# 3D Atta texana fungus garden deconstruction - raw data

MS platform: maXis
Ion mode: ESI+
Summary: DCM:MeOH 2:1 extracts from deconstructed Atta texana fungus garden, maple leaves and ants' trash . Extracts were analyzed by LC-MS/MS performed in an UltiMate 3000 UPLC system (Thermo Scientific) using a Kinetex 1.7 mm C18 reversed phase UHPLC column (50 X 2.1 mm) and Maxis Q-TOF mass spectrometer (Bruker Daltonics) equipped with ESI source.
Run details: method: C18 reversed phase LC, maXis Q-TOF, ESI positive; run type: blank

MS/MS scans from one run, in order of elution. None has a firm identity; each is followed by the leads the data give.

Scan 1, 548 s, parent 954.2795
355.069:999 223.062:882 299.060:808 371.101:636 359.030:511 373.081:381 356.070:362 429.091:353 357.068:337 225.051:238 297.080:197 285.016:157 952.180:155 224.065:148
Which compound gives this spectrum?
Reads as siloxane background ion. Confidence 0.95.

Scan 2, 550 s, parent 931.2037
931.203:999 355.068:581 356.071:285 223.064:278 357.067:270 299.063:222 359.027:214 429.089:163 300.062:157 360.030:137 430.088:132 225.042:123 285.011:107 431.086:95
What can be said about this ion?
Reads as siloxane background ion. Confidence 0.95.

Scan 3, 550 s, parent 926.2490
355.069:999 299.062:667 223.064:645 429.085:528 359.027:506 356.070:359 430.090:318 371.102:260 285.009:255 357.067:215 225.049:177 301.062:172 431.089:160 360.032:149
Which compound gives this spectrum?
Reads as siloxane background ion. Confidence 0.95.

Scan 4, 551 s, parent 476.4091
167.071:999[C9H11O3+] 431.349:326[C28H47O3+ loss of C2H7N] 151.076:227[C9H11O2+] 207.101:205[C12H15O3+] 193.084:187 165.056:174 179.070:157[C10H11O3+] 299.061:150 221.116:148[C13H17O3+] 189.090:142[C12H13O2+] 203.106:120[C13H15O2+] 432.358:109[C28H48O3+•] 177.092:106 217.123:101[C14H17O2+]
What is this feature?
Ion formula probably C30H54NO3+. A better scan would help confirm this. Confidence 0.81.

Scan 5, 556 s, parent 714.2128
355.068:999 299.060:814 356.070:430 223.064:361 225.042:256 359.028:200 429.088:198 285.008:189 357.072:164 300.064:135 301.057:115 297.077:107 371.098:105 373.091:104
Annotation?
Reads as siloxane background ion. Confidence 0.95.

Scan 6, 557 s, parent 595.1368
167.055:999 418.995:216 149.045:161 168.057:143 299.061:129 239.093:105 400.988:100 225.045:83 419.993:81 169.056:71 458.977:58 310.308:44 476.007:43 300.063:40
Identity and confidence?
Reads as siloxane background ion. Confidence 0.95.

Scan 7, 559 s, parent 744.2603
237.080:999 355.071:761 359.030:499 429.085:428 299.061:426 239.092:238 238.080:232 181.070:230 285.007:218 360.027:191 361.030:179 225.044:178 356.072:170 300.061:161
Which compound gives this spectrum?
Reads as siloxane background ion. Confidence 0.95.

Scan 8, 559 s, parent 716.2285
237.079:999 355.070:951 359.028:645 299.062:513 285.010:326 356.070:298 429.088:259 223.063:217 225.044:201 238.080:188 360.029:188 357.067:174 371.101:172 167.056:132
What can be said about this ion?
Reads as siloxane background ion. Confidence 0.95.

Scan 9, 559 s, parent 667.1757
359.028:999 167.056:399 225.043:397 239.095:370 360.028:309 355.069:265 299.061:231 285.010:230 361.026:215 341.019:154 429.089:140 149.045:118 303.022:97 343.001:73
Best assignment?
Reads as siloxane background ion. Confidence 0.95.

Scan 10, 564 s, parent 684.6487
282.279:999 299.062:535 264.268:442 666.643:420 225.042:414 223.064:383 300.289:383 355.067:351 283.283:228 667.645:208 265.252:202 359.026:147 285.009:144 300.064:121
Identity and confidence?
Ion C42H86NO5+, likely [M+H]+ of C42H85NO5; structure open.

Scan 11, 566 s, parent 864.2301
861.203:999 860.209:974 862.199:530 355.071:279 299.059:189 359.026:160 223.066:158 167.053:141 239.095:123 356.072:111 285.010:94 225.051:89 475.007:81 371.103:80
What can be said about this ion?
Reads as siloxane background ion. A better scan would help confirm this. Confidence 0.93.

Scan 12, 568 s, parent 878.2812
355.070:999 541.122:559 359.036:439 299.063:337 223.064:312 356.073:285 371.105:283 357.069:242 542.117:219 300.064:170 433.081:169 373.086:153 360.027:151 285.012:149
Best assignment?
Reads as siloxane background ion. Confidence 0.95.

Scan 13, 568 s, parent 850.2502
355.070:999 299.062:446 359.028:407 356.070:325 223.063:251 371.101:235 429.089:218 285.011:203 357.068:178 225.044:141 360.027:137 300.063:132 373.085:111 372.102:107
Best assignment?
Reads as siloxane background ion. Confidence 0.95.

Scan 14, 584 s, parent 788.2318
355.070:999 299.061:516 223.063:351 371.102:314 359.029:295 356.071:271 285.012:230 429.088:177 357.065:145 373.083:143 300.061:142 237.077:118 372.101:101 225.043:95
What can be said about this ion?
Reads as siloxane background ion. Confidence 0.95.

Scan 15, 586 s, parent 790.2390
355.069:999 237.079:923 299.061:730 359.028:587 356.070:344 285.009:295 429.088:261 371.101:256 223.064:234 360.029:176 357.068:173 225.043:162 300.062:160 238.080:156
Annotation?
Reads as siloxane background ion. Confidence 0.95.

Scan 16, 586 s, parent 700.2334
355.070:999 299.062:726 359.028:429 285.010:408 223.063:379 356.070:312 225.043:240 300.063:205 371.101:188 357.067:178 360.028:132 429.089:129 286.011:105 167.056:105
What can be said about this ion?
Reads as siloxane background ion. Confidence 0.95.

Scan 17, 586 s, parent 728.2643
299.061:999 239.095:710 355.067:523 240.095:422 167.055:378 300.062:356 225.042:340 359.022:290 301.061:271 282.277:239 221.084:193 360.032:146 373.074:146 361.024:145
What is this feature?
Reads as siloxane background ion. Confidence 0.95.

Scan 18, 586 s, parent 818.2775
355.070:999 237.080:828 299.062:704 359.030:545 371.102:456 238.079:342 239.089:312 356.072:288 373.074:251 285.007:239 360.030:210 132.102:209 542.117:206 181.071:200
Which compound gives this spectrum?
Reads as siloxane background ion. Confidence 0.95.

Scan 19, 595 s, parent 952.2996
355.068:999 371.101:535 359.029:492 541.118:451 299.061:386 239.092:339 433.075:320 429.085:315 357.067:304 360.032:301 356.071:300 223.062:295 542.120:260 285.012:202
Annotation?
Reads as siloxane background ion. A better scan would help confirm this. Confidence 0.93.

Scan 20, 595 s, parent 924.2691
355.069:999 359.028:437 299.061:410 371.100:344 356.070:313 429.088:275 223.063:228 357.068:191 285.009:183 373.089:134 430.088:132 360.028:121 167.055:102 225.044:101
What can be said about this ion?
Reads as siloxane background ion. Confidence 0.95.

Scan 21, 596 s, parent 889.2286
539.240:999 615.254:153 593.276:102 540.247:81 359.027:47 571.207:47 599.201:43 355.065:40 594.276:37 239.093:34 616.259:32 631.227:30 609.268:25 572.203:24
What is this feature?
Reads as siloxane background ion. A better scan would help confirm this. Confidence 0.93.

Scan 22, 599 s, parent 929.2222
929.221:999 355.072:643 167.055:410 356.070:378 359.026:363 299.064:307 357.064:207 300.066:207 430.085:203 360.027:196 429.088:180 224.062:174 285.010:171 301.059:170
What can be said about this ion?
Reads as siloxane background ion. A better scan would help confirm this. Confidence 0.93.

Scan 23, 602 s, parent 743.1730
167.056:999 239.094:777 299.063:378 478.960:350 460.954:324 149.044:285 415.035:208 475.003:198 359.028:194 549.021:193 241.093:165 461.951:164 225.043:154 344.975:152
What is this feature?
Reads as siloxane background ion. Confidence 0.95.

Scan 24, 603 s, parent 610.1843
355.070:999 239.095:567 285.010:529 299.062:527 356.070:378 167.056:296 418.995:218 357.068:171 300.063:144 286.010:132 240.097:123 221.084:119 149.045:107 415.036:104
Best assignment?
Reads as siloxane background ion. A better scan would help confirm this. Confidence 0.93.

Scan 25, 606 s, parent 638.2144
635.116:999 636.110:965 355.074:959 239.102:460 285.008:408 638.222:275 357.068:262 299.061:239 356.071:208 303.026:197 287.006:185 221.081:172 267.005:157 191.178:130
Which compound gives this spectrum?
Reads as siloxane background ion. A better scan would help confirm this. Confidence 0.93.

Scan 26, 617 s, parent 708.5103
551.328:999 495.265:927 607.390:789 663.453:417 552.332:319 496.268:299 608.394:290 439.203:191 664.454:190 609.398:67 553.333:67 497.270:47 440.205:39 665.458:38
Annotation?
Tentative formulas, best first: C37H76NO7P2+ 0.14. Neutral losses: C2H7N to 663.453.

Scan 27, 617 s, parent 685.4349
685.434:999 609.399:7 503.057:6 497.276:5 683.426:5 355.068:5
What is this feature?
Ion formula probably C42H63NaO4P+. Another ion of the same compound would help confirm this.

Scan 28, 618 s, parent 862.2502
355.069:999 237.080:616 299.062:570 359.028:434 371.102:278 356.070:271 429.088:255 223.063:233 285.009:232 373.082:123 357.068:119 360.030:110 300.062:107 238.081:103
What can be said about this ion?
Reads as siloxane background ion. Confidence 0.95.

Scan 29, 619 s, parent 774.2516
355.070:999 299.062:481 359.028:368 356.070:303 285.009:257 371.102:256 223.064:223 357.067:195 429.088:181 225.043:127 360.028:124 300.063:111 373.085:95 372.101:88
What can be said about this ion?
Reads as siloxane background ion. Confidence 0.95.
